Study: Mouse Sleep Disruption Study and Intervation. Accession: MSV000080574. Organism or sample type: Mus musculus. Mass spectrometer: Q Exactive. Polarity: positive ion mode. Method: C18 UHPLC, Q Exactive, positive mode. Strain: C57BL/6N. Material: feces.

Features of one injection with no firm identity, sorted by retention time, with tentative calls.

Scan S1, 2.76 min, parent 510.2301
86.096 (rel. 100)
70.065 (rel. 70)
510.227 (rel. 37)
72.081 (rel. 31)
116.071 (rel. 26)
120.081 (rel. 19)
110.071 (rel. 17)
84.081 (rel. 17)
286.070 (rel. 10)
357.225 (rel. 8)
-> Low-mass fragments fit 120.081 C8H10N+, 116.071 C5H10NO2+, 86.096 C5H12N+, 84.081 C5H10N+, 72.081 C4H10N+, 70.065 C4H8N+. Often a marker: 120.081 (phenylalanine immonium), 86.096 (leucine or isoleucine immonium), 84.081 (lysine or pipecolate immonium); isomers are possible. Formula candidates: C23H37NNaO10+ 0.12. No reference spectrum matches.

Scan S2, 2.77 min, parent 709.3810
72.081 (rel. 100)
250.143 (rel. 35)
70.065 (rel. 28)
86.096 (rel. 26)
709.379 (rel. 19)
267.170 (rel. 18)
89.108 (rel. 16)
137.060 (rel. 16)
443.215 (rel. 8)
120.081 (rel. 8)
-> Low-mass fragments fit 120.081 C8H10N+, 89.108 C4H13N2+, 86.096 C5H12N+, 72.081 C4H10N+, 70.065 C4H8N+. Often a marker: 86.096 (leucine or isoleucine immonium), 70.065 (proline immonium); isomers are possible. No confident formula. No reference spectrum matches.

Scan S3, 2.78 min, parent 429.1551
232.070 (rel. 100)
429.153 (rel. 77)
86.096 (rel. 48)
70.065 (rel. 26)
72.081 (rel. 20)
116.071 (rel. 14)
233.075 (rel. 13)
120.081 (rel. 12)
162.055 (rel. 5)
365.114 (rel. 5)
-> Low-mass fragments fit 120.081 C8H10N+, 116.071 C5H10NO2+, 86.096 C5H12N+, 72.081 C4H10N+, 70.065 C4H8N+. Often a marker: 86.096 (leucine or isoleucine immonium), 70.065 (proline immonium); isomers are possible. Formula candidates: C24H21N4O4+ 0.11. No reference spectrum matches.

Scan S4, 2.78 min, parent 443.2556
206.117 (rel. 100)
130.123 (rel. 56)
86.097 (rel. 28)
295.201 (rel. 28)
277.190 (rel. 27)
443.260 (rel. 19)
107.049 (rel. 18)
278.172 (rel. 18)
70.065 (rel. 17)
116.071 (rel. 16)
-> Tentative composition C25H35N2O5+. This scan alone may not settle the call.
Fragment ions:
  m/z 295.201 C16H27N2O3+
  m/z 277.190 C16H25N2O2+
  m/z 206.117 C12H16NO2+
  m/z 130.123 C7H16NO+
  m/z 116.071 C5H10NO2+
  m/z 107.049 C7H7O+
  m/z 86.097 C5H12N+
  m/z 70.065 C4H8N+
Chance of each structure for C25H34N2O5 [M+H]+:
  O=C(CCc1ccc(O)cc1)NCCCN(CCCCO)C(=O)CCc1ccc(O)cc1 (in silico) 11%
  other 89%

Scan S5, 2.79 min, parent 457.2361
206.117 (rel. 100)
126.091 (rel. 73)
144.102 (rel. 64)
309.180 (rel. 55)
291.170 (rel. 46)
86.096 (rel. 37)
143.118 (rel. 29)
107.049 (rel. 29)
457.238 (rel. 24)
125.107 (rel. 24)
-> Tentative composition C25H33N2O6+.
Fragment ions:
  m/z 457.238 precursor
  m/z 309.180 C16H25N2O4+
  m/z 291.170 C16H23N2O3+
  m/z 206.117 C12H16NO2+
  m/z 144.102 C7H14NO2+
  m/z 143.118 C7H15N2O+
  m/z 126.091 C7H12NO+
  m/z 125.107 C7H13N2+
  m/z 107.049 C7H7O+
  m/z 86.096 C5H12N+
Chance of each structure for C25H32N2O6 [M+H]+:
  O=C(O)CCCN(CCCNC(=O)CCc1ccc(O)cc1)C(=O)CCc1ccc(O)cc1 (in silico) 12%
  other 88%

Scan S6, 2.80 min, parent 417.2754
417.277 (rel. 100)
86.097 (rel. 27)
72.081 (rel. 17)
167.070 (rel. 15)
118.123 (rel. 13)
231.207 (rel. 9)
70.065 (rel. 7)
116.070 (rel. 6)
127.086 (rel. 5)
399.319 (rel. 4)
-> Low-mass fragments fit 118.123 C6H16NO+, 116.070 C5H10NO2+, 86.097 C5H12N+, 72.081 C4H10N+, 70.065 C4H8N+. Often a marker: 86.097 (leucine or isoleucine immonium), 70.065 (proline immonium); isomers are possible. Formula candidates: C24H37N2O4+ 0.22. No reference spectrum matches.

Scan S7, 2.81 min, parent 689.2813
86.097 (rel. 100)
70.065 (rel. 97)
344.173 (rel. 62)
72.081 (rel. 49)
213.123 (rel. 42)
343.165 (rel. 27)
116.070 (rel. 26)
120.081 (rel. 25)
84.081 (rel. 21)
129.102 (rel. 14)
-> Low-mass fragments fit 120.081 C8H10N+, 116.070 C5H10NO2+, 86.097 C5H12N+, 84.081 C5H10N+, 72.081 C4H10N+, 70.065 C4H8N+. Often a marker: 120.081 (phenylalanine immonium), 86.097 (leucine or isoleucine immonium), 84.081 (lysine or pipecolate immonium); isomers are possible. No confident formula. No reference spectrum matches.

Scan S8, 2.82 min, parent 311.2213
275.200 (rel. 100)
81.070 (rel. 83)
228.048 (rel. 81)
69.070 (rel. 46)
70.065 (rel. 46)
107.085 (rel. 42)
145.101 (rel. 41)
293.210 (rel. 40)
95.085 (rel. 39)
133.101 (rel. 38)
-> Mass differences fit H2O to 293.210, 2 H2O to 275.200. Low-mass fragments fit 133.101 C10H13+, 107.085 C8H11+, 95.085 C7H11+, 81.070 C6H9+, 70.065 C4H8N+, 69.070 C5H9+. Often a marker: 70.065 (proline immonium); isomers are possible. No confident formula. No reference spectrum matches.

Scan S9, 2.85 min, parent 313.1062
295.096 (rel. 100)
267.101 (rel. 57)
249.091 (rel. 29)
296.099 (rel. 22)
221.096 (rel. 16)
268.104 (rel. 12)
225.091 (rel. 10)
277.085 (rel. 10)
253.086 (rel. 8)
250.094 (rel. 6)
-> Likely formula C18H16O5 ([M+H]+, ion C18H17O5+).
Fragment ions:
  m/z 295.096 C18H15O4+
  m/z 277.085 C18H13O3+
  m/z 267.101 C17H15O3+
  m/z 253.086 C16H13O3+
  m/z 249.091 C17H13O2+
  m/z 225.091 C15H13O2+
  m/z 221.096 C16H13O+

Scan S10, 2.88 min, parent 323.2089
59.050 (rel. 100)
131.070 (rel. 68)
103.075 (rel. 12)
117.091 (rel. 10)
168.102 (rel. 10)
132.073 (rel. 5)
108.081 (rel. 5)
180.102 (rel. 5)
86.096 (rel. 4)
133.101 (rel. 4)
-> Low-mass fragments fit 108.081 C7H10N+, 59.050 C3H7O+. No confident formula. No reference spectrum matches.

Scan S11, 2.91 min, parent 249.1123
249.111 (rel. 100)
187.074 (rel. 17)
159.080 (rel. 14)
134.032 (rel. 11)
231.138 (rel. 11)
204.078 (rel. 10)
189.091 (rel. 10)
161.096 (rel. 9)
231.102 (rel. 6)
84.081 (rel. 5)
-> Mass differences fit H2O to 231.102, C2H4O2 to 189.091. Low-mass fragments fit 84.081 C5H10N+. Often a marker: 84.081 (lysine or pipecolate immonium); isomers are possible. No confident formula. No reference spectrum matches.

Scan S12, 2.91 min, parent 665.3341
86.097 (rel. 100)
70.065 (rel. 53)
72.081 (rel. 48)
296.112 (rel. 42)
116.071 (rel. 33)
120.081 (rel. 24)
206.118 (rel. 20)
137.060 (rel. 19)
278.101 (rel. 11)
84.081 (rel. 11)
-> Low-mass fragments fit 120.081 C8H10N+, 116.071 C5H10NO2+, 86.097 C5H12N+, 84.081 C5H10N+, 72.081 C4H10N+, 70.065 C4H8N+. Often a marker: 120.081 (phenylalanine immonium), 86.097 (leucine or isoleucine immonium), 70.065 (proline immonium); isomers are possible. No confident formula. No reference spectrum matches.

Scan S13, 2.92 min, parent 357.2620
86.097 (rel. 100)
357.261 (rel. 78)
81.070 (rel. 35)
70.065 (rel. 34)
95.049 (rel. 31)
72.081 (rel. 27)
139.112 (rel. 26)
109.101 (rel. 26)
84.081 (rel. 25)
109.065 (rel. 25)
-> Low-mass fragments fit 109.101 C8H13+, 95.049 C6H7O+, 86.097 C5H12N+, 84.081 C5H10N+, 81.070 C6H9+, 72.081 C4H10N+, 70.065 C4H8N+. Often a marker: 86.097 (leucine or isoleucine immonium), 84.081 (lysine or pipecolate immonium), 70.065 (proline immonium); isomers are possible. No confident formula. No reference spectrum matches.

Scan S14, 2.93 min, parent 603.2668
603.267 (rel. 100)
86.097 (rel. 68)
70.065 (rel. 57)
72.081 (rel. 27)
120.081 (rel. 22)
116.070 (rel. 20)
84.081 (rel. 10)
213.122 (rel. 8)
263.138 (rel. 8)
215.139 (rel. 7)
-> Low-mass fragments fit 120.081 C8H10N+, 116.070 C5H10NO2+, 86.097 C5H12N+, 84.081 C5H10N+, 72.081 C4H10N+, 70.065 C4H8N+. Often a marker: 120.081 (phenylalanine immonium), 86.097 (leucine or isoleucine immonium), 84.081 (lysine or pipecolate immonium); isomers are possible. No confident formula. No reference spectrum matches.

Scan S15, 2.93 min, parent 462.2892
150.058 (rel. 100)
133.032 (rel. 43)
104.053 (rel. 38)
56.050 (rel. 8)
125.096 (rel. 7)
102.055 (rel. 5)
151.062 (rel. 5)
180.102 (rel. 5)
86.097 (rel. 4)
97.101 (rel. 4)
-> Tentative composition C23H44NO6S+.
Fragment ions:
  m/z 180.102 C10H14NO2+
  m/z 150.058 C5H12NO2S+
  m/z 133.032 C5H9O2S+
  m/z 125.096 C8H13O+
  m/z 104.053 C4H10NS+
  m/z 102.055 C4H8NO2+
  m/z 97.101 C7H13+
  m/z 86.097 C5H12N+
  m/z 56.050 C3H6N+

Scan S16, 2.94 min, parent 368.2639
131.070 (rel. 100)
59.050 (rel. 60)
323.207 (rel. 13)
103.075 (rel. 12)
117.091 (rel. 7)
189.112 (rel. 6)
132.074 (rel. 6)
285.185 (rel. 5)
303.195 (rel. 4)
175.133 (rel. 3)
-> Likely formula C17H34O7 ([M+NH4]+, ion C17H38NO7+). Likely class: Organooxygen compounds. This scan alone may not settle the call.
Fragment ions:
  m/z 323.207 C15H31O7+
  m/z 189.112 C9H17O4+
  m/z 131.070 C6H11O3+
  m/z 117.091 C6H13O2+
  m/z 103.075 C5H11O2+
  m/z 59.050 C3H7O+

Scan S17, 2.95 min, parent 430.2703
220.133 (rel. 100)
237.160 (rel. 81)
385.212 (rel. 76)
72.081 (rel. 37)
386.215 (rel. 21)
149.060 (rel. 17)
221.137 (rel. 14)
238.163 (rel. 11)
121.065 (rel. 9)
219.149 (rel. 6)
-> Mass differences fit C2H7N to 385.212. Low-mass fragments fit 72.081 C4H10N+. Formula candidates: C24H36N3O4+ 0.38. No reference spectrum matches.

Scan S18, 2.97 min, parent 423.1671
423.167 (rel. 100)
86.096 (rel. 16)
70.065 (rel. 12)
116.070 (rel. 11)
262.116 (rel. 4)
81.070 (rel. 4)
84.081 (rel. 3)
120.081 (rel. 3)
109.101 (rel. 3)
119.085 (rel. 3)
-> Likely formula C22H28N2O4 ([M+K]+, ion C22H28KN2O4+). This ion alone may not settle the call.
Fragment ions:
  m/z 423.167 precursor
  m/z 120.081 C8H10N+
  m/z 119.085 C9H11+
  m/z 116.070 C5H10NO2+
  m/z 109.101 C8H13+
  m/z 86.096 C5H12N+
  m/z 84.081 C5H10N+
  m/z 81.070 C6H9+
  m/z 70.065 C4H8N+

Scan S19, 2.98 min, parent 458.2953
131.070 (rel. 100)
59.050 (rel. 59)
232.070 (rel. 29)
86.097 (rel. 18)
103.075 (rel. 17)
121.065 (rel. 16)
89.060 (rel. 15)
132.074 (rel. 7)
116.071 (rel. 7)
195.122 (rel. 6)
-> Tentative composition C20H44NO10+.
Fragment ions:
  m/z 195.122 C8H19O5+
  m/z 131.070 C6H11O3+
  m/z 121.065 C8H9O+
  m/z 103.075 C5H11O2+
  m/z 89.060 C4H9O2+
  m/z 59.050 C3H7O+

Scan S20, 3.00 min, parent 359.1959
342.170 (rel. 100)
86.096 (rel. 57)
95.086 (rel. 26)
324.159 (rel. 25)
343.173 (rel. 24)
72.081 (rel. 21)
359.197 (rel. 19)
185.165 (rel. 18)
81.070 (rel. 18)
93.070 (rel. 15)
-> Likely formula C20H26N2O4 ([M+H]+, ion C20H27N2O4+). This scan alone may not settle the call.
Fragment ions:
  m/z 359.197 precursor
  m/z 342.170 C20H24NO4+
  m/z 324.159 C20H22NO3+
  m/z 185.165 C10H21N2O+
  m/z 95.086 C7H11+
  m/z 93.070 C7H9+
  m/z 86.096 C5H12N+
  m/z 81.070 C6H9+
  m/z 72.081 C4H10N+
Chance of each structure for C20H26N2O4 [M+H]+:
  O=C(O)CCCCCCCC1NC(C(=O)O)Cc2c1[nH]c1ccccc21 (in silico) 14%
  other 86%

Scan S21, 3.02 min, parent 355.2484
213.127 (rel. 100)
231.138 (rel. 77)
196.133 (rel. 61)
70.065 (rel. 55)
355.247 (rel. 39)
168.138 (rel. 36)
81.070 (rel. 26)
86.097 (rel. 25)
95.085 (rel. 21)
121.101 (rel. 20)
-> Low-mass fragments fit 121.101 C9H13+, 95.085 C7H11+, 86.097 C5H12N+, 81.070 C6H9+, 70.065 C4H8N+. Often a marker: 86.097 (leucine or isoleucine immonium), 70.065 (proline immonium); isomers are possible. No confident formula. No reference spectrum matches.

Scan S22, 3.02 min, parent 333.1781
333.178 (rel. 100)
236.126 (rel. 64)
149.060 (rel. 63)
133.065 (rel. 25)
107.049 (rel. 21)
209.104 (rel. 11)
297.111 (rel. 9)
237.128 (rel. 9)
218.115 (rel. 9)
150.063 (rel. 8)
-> Likely formula C16H26N2O4 ([M+Na]+, ion C16H26N2NaO4+).
Fragment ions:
  m/z 333.178 precursor
  m/z 236.126 C11H19NNaO3+
  m/z 218.115 C11H17NNaO2+
  m/z 209.104 C11H15NO3+•
  m/z 149.060 C9H9O2+
  m/z 133.065 C9H9O+
  m/z 107.049 C7H7O+

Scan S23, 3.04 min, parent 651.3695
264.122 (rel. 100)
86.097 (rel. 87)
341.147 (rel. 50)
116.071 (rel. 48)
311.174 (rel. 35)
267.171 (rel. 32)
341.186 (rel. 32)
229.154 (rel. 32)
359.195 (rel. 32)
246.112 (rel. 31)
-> Likely formula C29H52N6O9 ([M+Na]+, ion C29H52N6NaO9+). This ion alone may not settle the call.
Fragment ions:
  m/z 246.112 C14H16NO3+
  m/z 229.154 C11H21N2O3+
  m/z 116.071 C5H10NO2+
  m/z 86.097 C5H12N+

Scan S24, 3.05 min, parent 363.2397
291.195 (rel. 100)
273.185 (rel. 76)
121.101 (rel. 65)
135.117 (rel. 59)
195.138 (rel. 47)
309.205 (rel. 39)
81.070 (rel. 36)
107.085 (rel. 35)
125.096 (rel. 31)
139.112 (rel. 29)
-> Low-mass fragments fit 135.117 C10H15+, 121.101 C9H13+, 107.085 C8H11+, 81.070 C6H9+. No confident formula. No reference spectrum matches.

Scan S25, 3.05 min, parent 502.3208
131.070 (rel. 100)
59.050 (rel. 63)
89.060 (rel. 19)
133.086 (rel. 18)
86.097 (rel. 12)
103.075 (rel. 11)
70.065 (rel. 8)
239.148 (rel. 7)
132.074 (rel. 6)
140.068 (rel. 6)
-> Tentative composition C22H48NO11+.
Fragment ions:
  m/z 239.148 C10H23O6+
  m/z 133.086 C6H13O3+
  m/z 131.070 C6H11O3+
  m/z 103.075 C5H11O2+
  m/z 89.060 C4H9O2+
  m/z 59.050 C3H7O+

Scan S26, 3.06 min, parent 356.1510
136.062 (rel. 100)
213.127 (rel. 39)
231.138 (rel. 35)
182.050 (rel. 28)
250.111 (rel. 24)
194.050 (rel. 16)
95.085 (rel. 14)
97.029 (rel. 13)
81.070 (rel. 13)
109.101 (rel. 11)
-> Low-mass fragments fit 109.101 C8H13+, 97.029 C5H5O2+, 95.085 C7H11+, 81.070 C6H9+. No confident formula. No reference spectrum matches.

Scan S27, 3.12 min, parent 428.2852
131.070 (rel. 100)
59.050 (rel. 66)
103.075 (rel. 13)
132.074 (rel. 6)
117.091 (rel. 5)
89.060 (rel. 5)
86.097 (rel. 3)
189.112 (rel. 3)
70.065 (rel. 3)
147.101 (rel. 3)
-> Likely formula C19H38O9 ([M+NH4]+, ion C19H42NO9+).
Fragment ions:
  m/z 131.070 C6H11O3+
  m/z 117.091 C6H13O2+
  m/z 103.075 C5H11O2+
  m/z 89.060 C4H9O2+
  m/z 59.050 C3H7O+

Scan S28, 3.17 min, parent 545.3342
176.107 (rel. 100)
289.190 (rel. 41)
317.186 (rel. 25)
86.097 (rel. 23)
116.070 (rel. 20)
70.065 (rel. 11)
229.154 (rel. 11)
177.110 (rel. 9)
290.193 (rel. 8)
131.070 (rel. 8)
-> Likely formula C29H44N4O6 ([M+H]+, ion C29H45N4O6+).
Fragment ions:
  m/z 317.186 C18H25N2O3+
  m/z 289.190 C17H25N2O2+
  m/z 229.154 C11H21N2O3+
  m/z 176.107 C11H14NO+
  m/z 131.070 C6H11O3+
  m/z 116.070 C5H10NO2+
  m/z 86.097 C5H12N+
  m/z 70.065 C4H8N+

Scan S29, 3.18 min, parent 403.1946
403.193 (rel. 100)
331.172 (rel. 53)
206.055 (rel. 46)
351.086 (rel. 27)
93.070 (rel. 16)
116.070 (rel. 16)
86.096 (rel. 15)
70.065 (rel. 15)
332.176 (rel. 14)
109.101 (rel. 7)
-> Low-mass fragments fit 116.070 C5H10NO2+, 109.101 C8H13+, 93.070 C7H9+, 86.096 C5H12N+, 70.065 C4H8N+. Often a marker: 86.096 (leucine or isoleucine immonium), 70.065 (proline immonium); isomers are possible. No confident formula. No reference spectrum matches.

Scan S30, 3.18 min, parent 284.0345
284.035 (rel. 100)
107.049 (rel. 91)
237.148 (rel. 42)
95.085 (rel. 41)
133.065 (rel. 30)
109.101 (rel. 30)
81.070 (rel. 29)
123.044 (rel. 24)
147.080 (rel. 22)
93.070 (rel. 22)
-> Low-mass fragments fit 123.044 C7H7O2+, 93.070 C7H9+, 81.070 C6H9+. No confident formula. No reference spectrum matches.

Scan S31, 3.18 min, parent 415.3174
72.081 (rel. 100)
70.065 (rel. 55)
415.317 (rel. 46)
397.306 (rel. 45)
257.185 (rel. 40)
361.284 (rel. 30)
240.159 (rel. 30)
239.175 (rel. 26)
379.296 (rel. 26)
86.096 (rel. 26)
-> Likely formula C22H42N2O5 ([M+H]+, ion C22H43N2O5+).
Fragment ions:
  m/z 415.317 precursor
  m/z 397.306 C22H41N2O4+
  m/z 379.296 C22H39N2O3+
  m/z 361.284 C22H37N2O2+
  m/z 257.185 C13H25N2O3+
  m/z 240.159 C13H22NO3+
  m/z 239.175 C13H23N2O2+
  m/z 86.096 C5H12N+
  m/z 72.081 C4H10N+
  m/z 70.065 C4H8N+

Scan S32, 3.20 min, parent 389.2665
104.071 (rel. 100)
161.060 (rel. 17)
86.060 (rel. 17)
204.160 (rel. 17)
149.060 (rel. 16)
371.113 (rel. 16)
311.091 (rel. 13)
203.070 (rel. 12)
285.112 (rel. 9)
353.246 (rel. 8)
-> Tentative composition C24H37O4+. This scan alone may not settle the call. Some main peaks are unassigned, so the spectrum may be mixed.

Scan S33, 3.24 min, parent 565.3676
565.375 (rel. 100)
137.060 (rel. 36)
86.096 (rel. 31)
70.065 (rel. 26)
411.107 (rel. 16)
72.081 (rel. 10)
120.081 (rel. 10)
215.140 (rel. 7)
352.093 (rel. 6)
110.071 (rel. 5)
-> Low-mass fragments fit 120.081 C8H10N+, 110.071 C5H8N3+, 86.096 C5H12N+, 72.081 C4H10N+, 70.065 C4H8N+. Often a marker: 120.081 (phenylalanine immonium), 86.096 (leucine or isoleucine immonium), 70.065 (proline immonium); isomers are possible. No confident formula. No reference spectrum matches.

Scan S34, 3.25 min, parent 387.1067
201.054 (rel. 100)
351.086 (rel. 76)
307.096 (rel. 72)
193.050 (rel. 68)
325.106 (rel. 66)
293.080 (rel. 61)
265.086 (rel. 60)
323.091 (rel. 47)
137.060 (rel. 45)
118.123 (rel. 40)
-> Mass differences fit 2 H2O to 351.086, CH2O2 + H2O to 323.091. Low-mass fragments fit 118.123 C6H16NO+. No confident formula. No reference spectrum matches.
